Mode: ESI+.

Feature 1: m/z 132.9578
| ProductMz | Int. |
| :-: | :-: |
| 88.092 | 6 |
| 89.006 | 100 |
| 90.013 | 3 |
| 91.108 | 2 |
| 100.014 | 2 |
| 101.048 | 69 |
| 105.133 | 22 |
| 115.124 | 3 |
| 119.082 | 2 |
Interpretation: Reads as inorganic or metal-containing ion. This scan alone may not settle the call. Estimated probability 0.68. RT 9.6 min.

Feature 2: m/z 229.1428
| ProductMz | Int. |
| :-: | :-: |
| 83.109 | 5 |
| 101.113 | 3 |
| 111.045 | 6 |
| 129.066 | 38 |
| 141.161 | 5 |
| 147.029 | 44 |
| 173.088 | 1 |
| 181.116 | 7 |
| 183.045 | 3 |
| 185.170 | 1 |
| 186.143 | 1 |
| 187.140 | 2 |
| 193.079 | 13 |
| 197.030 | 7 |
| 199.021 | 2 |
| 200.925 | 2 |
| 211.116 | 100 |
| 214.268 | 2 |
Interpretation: Ion formula probably C12H21O4+. This scan alone may not settle the call. Much of the strong signal is not assigned to this ion. RT 9.6 min.

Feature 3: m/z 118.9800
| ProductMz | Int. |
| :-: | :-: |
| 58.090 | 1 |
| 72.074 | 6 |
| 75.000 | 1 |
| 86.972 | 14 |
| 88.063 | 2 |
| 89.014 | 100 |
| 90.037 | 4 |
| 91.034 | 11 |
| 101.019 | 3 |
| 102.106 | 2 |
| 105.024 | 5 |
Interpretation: Reads as inorganic or metal-containing ion. This scan alone may not settle the call. Estimated probability 0.78. RT 9.6 min.

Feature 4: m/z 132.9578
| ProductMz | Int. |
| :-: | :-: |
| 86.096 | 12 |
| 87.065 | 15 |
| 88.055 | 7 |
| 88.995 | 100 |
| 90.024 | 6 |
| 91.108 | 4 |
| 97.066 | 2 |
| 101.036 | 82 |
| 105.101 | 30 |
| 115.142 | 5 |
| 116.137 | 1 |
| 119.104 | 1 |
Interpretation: Reads as inorganic or metal-containing ion. This scan alone may not settle the call. Estimated probability 0.68. RT 9.6 min.

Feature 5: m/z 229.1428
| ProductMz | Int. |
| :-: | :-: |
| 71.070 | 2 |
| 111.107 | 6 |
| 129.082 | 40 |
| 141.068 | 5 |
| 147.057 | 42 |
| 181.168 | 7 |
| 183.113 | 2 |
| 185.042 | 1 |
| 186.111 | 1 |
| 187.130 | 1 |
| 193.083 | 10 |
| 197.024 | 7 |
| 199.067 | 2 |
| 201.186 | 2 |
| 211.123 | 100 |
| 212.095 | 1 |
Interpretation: Ion formula probably C12H21O4+. This scan alone may not settle the call. Much of the strong signal is not assigned to this ion. RT 9.6 min.

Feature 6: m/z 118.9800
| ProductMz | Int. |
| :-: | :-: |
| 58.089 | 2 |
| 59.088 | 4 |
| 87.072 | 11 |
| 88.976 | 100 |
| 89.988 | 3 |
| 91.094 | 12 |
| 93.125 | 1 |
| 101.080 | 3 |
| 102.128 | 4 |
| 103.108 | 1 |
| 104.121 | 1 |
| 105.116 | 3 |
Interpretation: Reads as inorganic or metal-containing ion. This scan alone may not settle the call. Estimated probability 0.78. RT 9.6 min.

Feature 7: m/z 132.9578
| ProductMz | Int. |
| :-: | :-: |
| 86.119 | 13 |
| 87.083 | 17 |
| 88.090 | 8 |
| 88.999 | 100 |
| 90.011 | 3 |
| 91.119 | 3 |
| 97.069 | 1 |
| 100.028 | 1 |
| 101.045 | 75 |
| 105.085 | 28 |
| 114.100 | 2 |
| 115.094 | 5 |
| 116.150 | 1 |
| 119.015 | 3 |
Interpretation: Reads as inorganic or metal-containing ion. This scan alone may not settle the call. Estimated probability 0.68. RT 9.6 min.

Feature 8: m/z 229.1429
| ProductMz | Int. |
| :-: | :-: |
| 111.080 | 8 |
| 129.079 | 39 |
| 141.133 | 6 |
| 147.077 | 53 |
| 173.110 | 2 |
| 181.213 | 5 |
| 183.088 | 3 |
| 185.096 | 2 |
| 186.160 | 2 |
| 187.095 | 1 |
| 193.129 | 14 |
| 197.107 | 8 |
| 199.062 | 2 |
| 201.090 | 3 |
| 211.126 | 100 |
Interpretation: Ion formula probably C12H21O4+. This scan alone may not settle the call. Much of the strong signal is not assigned to this ion. RT 9.6 min.

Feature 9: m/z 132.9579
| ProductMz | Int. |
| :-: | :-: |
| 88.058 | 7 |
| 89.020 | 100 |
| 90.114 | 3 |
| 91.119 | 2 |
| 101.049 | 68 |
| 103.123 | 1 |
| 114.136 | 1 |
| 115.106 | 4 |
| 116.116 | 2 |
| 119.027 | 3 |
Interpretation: Reads as inorganic or metal-containing ion. This scan alone may not settle the call. Estimated probability 0.76. RT 9.7 min.

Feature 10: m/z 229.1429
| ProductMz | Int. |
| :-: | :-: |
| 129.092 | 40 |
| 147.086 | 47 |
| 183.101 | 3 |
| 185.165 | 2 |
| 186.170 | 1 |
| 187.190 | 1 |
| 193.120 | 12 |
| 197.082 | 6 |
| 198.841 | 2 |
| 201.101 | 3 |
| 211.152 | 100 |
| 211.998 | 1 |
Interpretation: Ion formula probably C12H21O4+. This scan alone may not settle the call. Much of the strong signal is not assigned to this ion. RT 9.7 min.

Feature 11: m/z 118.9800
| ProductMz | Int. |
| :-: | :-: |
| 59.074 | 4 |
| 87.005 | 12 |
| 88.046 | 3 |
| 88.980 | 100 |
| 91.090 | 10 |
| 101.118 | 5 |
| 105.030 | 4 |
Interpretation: Reads as inorganic or metal-containing ion. This scan alone may not settle the call. Estimated probability 0.78. RT 9.7 min.

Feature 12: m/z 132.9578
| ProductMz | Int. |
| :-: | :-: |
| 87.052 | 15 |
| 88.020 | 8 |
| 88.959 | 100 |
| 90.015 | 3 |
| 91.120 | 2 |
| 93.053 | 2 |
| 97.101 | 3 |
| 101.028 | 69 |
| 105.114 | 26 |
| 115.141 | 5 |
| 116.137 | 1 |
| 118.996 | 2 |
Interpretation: Reads as inorganic or metal-containing ion. This scan alone may not settle the call. Estimated probability 0.72. RT 9.7 min.

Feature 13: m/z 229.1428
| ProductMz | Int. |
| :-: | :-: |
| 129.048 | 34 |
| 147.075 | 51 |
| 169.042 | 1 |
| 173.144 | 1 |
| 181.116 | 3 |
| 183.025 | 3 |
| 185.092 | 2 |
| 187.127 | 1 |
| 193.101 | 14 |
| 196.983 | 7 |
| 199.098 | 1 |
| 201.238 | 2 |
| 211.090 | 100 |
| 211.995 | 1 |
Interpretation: Ion formula probably C12H21O4+. This scan alone may not settle the call. Much of the strong signal is not assigned to this ion. RT 9.7 min.

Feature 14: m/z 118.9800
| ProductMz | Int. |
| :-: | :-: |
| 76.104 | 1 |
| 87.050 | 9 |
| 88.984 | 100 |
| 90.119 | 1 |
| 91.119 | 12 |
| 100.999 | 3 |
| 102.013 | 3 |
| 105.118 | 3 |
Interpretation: Reads as inorganic or metal-containing ion. This scan alone may not settle the call. Estimated probability 0.78. RT 9.7 min.

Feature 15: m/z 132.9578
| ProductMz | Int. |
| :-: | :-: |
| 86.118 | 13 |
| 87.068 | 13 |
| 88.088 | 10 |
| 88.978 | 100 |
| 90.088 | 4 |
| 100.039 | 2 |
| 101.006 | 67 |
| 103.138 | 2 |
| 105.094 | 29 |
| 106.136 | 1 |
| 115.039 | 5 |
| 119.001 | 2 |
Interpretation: Reads as inorganic or metal-containing ion. This scan alone may not settle the call. Estimated probability 0.64. RT 9.7 min.

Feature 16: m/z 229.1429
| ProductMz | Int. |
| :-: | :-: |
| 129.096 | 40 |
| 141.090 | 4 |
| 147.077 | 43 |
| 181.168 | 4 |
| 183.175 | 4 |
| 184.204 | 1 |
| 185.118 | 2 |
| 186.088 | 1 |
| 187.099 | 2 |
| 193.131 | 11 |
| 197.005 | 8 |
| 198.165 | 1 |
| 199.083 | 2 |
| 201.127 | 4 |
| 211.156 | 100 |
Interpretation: Ion formula probably C12H21O4+. This scan alone may not settle the call. Much of the strong signal is not assigned to this ion. RT 9.7 min.

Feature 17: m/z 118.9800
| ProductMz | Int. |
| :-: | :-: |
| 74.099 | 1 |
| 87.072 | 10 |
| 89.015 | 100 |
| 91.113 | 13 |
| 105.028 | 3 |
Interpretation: Reads as inorganic or metal-containing ion. This scan alone may not settle the call. Estimated probability 0.78. RT 9.7 min.

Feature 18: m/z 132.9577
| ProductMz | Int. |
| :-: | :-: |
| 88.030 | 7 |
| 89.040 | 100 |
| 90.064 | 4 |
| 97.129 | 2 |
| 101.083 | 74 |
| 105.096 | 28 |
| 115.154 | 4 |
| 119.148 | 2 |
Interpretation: Reads as inorganic or metal-containing ion. This scan alone may not settle the call. Estimated probability 0.69. RT 9.7 min.

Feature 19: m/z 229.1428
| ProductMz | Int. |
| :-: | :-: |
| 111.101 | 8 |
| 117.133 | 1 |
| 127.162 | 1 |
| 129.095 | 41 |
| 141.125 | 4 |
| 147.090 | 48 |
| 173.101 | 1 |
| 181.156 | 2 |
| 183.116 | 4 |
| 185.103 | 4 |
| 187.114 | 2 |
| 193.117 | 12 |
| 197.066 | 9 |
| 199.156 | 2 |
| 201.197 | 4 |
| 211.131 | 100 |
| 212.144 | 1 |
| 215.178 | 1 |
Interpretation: Ion formula probably C12H21O4+. Much of the strong signal is not assigned to this ion. RT 9.7 min.

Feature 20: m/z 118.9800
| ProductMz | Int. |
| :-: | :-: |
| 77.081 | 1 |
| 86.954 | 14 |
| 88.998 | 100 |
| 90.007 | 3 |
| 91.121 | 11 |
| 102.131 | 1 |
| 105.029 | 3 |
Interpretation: Reads as inorganic or metal-containing ion. This scan alone may not settle the call. Estimated probability 0.78. RT 9.7 min.

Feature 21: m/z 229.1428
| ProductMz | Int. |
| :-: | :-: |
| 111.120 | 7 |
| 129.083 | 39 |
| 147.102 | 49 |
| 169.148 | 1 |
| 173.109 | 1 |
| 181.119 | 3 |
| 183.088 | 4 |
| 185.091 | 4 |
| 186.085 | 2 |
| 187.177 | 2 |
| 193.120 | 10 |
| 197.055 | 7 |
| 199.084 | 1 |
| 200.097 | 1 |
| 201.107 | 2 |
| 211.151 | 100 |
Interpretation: Ion formula probably C12H21O4+. This scan alone may not settle the call. Much of the strong signal is not assigned to this ion. RT 9.7 min.

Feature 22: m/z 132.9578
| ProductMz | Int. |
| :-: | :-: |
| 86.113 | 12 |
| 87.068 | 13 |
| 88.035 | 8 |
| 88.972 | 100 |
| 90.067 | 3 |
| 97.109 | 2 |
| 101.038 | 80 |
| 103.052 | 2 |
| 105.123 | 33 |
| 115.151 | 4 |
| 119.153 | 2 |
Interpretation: Reads as inorganic or metal-containing ion. This scan alone may not settle the call. Estimated probability 0.74. RT 9.7 min.

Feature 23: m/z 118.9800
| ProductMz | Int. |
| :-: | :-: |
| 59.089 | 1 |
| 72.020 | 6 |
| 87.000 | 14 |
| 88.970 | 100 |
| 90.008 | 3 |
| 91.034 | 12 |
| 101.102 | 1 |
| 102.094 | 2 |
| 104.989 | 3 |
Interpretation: Reads as inorganic or metal-containing ion. This scan alone may not settle the call. Estimated probability 0.78. RT 9.8 min.

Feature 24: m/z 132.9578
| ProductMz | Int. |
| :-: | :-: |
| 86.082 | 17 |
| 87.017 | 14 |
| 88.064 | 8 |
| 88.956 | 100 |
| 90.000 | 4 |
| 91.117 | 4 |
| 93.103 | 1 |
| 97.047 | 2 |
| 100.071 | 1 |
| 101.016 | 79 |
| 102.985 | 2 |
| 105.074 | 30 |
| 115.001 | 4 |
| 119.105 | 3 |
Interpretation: Reads as inorganic or metal-containing ion. This scan alone may not settle the call. Estimated probability 0.74. RT 9.8 min.

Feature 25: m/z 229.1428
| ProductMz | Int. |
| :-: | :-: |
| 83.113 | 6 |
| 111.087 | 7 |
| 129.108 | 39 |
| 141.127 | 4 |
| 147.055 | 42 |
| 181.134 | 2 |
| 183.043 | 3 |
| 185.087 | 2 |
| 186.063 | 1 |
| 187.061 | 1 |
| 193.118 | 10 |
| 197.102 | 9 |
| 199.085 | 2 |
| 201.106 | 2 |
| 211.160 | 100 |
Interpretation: Ion formula C12H21O4+; adduct and structure open. This scan alone may not settle the call. Much of the strong signal is not assigned to this ion. RT 9.8 min.

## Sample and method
Sample origin: Homo sapiens
Instrument: LTQ Orbitrap Velos (Thermo Scientific)
Study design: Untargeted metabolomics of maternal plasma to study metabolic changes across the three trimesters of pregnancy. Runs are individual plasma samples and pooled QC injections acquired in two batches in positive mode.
Material: maternal plasma
Study: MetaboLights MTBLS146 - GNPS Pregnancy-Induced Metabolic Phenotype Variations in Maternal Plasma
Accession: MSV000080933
